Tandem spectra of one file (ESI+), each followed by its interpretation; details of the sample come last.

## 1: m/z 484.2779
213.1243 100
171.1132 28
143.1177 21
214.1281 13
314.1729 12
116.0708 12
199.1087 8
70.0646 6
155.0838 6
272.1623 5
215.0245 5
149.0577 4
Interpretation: Likely formula C22H37N5O7 ([M+H]+, ion C22H38N5O7+). Class: Polypeptides. A better scan would help confirm this. Retention time: 2.1 min.
Chance of each structure for C22H37N5O7 [M+H]+: CC(N)C(=O)NC(C(=O)NC(C(=O)N1CCCC1C(=O)N1CCCC1C(=O)O)C(C)O)C(C)C (in silico) (0.15); none of these (0.85)

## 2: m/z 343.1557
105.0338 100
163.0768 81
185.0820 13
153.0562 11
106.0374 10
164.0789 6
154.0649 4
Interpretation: Fragment formulas: 185.0820 C9H13O4+, 163.0768 C10H11O2+, 153.0562 C8H9O3+, 105.0338 C7H5O+. Tentatively Di(propylene glycol) dibenzoate, CC(COCC(C)OC(=O)c1ccccc1)OC(=O)c1ccccc1 (C20H22O5, [M+H]+). Class: Benzene and substituted derivatives. Retention time: 2.3 min.
Chance of each structure for C20H22O5 [M+H]+: Di(propylene glycol) dibenzoate, CC(COCC(C)OC(=O)c1ccccc1)OC(=O)c1ccccc1 (0.59); 2-(2-benzoyloxypropoxy)propyl benzoate, CC(COC(=O)c1ccccc1)OCC(C)OC(=O)c1ccccc1 (0.11); 3-(3-benzoyloxypropoxy)propyl benzoate, O=C(OCCCOCCCOC(=O)c1ccccc1)c1ccccc1 (0.10); 2-(1-benzoyloxypropan-2-yloxy)propyl benzoate, CC(COC(=O)c1ccccc1)OC(C)COC(=O)c1ccccc1 (0.09); none of these (0.11)

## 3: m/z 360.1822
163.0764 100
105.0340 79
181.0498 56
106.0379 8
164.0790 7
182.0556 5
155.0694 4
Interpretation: Fragment formulas: 181.0498 C9H9O4+, 163.0764 C10H11O2+, 155.0694 C8H11O3+, 105.0340 C7H5O+. Tentatively Di(propylene glycol) dibenzoate, CC(COCC(C)OC(=O)c1ccccc1)OC(=O)c1ccccc1 (C20H22O5, [M+NH4]+). Class: Benzene and substituted derivatives. Retention time: 2.3 min.
Chance of each structure for C20H22O5 [M+NH4]+: Di(propylene glycol) dibenzoate, CC(COCC(C)OC(=O)c1ccccc1)OC(=O)c1ccccc1 (0.61); 2-(2-benzoyloxypropoxy)propyl benzoate, CC(COC(=O)c1ccccc1)OCC(C)OC(=O)c1ccccc1 (0.14); 2-(1-benzoyloxypropan-2-yloxy)propyl benzoate, CC(COC(=O)c1ccccc1)OC(C)COC(=O)c1ccccc1 (0.06); 3-(3-benzoyloxypropoxy)propyl benzoate, O=C(OCCCOCCCOC(=O)c1ccccc1)c1ccccc1 (0.04); none of these (0.15)

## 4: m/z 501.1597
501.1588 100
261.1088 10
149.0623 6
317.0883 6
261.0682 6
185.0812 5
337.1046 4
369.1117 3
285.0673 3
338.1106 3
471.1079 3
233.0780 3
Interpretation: Best ion formula, uncertain: C20H30NaO13+. A better scan would help confirm this. Retention time: 2.3 min.
Chance of each structure for C20H30O13 [M+Na]+: Kelampayoside A, COc1cc(OC2OC(COC3OCC(O)(CO)C3O)C(O)C(O)C2O)cc(OC)c1OC (0.10); none of these (0.90)

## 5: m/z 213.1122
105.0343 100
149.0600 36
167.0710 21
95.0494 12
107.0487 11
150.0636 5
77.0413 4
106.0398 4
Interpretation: Precursor loses C2H6O to 167.0710. Assigned ions: 167.0710 C9H11O3+, 149.0600 C9H9O2+, 105.0343 C7H5O+. Likely formula C11H16O4 ([M+H]+, ion C11H17O4+). Retention time: 2.4 min.
Chance of each structure for C11H16O4 [M+H]+: 4-(3-hydroxypropyl)-2,6-dimethoxyphenol, COc1cc(CCCO)cc(OC)c1O (0.11); 2-[2-hydroxyethoxy(phenyl)methoxy]ethanol, OCCOC(OCCO)c1ccccc1 (0.04); none of these (0.85)

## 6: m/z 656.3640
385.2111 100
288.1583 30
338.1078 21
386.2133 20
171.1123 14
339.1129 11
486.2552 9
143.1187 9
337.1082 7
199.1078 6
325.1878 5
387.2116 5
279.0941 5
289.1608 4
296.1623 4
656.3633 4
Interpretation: Peaks explained: 199.1078 C9H15N2O3+, 171.1123 C8H15N2O2+, 143.1187 C7H15N2O+. Likely formula C29H49N7O10 ([M+H]+, ion C29H50N7O10+). Class: Polypeptides. Retention time: 2.6 min.
Chance of each structure for C29H49N7O10 [M+H]+: CC(N)C(=O)NC(C(=O)NC(C(=O)N1CCCC1C(=O)N1CCCC1C(=O)NC(C(=O)NC(C)C(=O)O)C(C)O)C(C)O)C(C)C (in silico) (0.15); none of these (0.85)

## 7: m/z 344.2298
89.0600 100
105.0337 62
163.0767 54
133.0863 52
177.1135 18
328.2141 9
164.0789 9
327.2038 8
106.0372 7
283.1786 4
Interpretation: [M+NH4]+ of C14H30O8, probably heptaethylene glycol, OCCOCCOCCOCCOCCOCCOCCO. Class: Organooxygen compounds. Retention time: 2.6 min.
Chance of each structure for C14H30O8 [M+NH4]+: heptaethylene glycol, OCCOCCOCCOCCOCCOCCOCCO (0.88); none of these (0.12)

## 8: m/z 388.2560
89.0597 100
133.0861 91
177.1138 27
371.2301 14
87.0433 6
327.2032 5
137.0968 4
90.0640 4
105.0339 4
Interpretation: Precursor loses NH3 to 371.2301. [M+NH4]+ of C16H34O9, probably Octaethylene glycol, OCCOCCOCCOCCOCCOCCOCCOCCO. Class: Organooxygen compounds. Retention time: 2.8 min.
Chance of each structure for C16H34O9 [M+NH4]+: Octaethylene glycol, OCCOCCOCCOCCOCCOCCOCCOCCO (0.88); none of these (0.12)

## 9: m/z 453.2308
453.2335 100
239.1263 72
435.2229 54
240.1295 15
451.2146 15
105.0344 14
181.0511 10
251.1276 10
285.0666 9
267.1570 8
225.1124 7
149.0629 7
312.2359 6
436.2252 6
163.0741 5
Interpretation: Precursor loses H2O to 435.2229. Likely formula C19H34N4O7 ([M+Na]+, ion C19H34N4NaO7+). This ion alone may not settle the call. Retention time: 2.9 min.

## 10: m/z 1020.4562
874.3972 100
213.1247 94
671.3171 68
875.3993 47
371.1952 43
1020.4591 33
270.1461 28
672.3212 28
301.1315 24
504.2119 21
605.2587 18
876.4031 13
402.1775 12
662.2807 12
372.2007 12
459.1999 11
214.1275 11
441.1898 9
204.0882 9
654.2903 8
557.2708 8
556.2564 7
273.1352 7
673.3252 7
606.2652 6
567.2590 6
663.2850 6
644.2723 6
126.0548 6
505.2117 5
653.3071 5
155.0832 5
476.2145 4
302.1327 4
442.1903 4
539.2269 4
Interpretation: Precursor loses C6H10O4 to 874.3972. Best ion formula, uncertain: C45H66N9O18+. Retention time: 2.9 min.

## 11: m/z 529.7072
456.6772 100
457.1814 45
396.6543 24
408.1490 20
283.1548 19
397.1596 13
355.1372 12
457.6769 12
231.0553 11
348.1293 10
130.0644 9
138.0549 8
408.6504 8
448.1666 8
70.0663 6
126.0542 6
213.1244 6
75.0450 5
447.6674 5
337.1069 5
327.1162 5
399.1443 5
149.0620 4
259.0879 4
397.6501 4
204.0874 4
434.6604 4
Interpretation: Fragments with one fitting formula: 75.0450 C3H7O2+, 70.0663 C4H8N+. Retention time: 3.0 min.

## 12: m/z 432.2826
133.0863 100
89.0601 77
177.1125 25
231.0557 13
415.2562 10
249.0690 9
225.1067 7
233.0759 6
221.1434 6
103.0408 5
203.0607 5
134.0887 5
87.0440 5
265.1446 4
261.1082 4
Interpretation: Precursor loses NH3 to 415.2562. [M+NH4]+ of C18H38O10, probably Nonaethylene glycol, OCCOCCOCCOCCOCCOCCOCCOCCOCCO. Class: Organooxygen compounds. Retention time: 3.0 min.
Chance of each structure for C18H38O10 [M+NH4]+: Nonaethylene glycol, OCCOCCOCCOCCOCCOCCOCCOCCOCCO (0.86); none of these (0.14)

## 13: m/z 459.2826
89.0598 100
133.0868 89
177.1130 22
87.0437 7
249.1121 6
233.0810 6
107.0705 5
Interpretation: [M+H]+ of C20H42O11, probably decaethylene glycol, OCCOCCOCCOCCOCCOCCOCCOCCOCCOCCO. Class: Organooxygen compounds. Retention time: 3.1 min.
Chance of each structure for C20H42O11 [M+H]+: decaethylene glycol, OCCOCCOCCOCCOCCOCCOCCOCCOCCOCCO (0.90); none of these (0.10)

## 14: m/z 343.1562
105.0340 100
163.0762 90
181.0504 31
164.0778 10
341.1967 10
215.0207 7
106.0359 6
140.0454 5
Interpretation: Fragment formulas: 181.0504 C9H9O4+, 163.0762 C10H11O2+, 105.0340 C7H5O+. Tentatively Di(propylene glycol) dibenzoate, CC(COCC(C)OC(=O)c1ccccc1)OC(=O)c1ccccc1 (C20H22O5, [M+H]+). Class: Benzene and substituted derivatives. Retention time: 3.2 min.
Chance of each structure for C20H22O5 [M+H]+: Di(propylene glycol) dibenzoate, CC(COCC(C)OC(=O)c1ccccc1)OC(=O)c1ccccc1 (0.58); 2-(2-benzoyloxypropoxy)propyl benzoate, CC(COC(=O)c1ccccc1)OCC(C)OC(=O)c1ccccc1 (0.11); 3-(3-benzoyloxypropoxy)propyl benzoate, O=C(OCCCOCCCOC(=O)c1ccccc1)c1ccccc1 (0.10); 2-(1-benzoyloxypropan-2-yloxy)propyl benzoate, CC(COC(=O)c1ccccc1)OC(C)COC(=O)c1ccccc1 (0.09); none of these (0.12)

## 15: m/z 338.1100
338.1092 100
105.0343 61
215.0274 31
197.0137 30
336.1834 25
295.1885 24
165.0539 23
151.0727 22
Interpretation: Best ion formula, uncertain: C18H18NaO5+. What was isolated is the M+1 isotope of that ion. Retention time: 3.2 min.

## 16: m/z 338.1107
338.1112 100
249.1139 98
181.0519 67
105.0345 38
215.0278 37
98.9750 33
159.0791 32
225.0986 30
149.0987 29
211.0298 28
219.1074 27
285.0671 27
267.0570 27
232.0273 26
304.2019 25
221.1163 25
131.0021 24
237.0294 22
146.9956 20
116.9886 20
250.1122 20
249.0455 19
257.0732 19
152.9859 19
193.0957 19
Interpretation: Ranked ion formulas (unconfirmed): C16H18ClFN3O2+ 0.33. Retention time: 3.3 min.

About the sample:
Organism or sample type: Homo sapiens
MS platform: maXis
Study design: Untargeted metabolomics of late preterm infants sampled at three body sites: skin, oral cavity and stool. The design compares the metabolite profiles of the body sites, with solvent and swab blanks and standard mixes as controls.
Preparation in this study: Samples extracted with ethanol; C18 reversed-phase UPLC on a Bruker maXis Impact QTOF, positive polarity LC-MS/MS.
Clinical group: healthy late preterm infant
Method: C18 RP-UPLC maXis Impact positive mode
Material: feces
Keywords: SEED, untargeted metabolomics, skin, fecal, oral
